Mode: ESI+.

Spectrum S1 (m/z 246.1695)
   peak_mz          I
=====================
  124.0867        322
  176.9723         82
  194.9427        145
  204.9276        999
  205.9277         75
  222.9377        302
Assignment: The ion is C12H24NO4+. This scan alone may not settle the call. Much of the strong signal is not assigned to this ion. RT 2.0 min.

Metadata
Mass spectrometer: Q Exactive
Method: C18 positive ESI Q Exactive Plus
Run type: standard
Title: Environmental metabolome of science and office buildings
Tags: built environment
Accession: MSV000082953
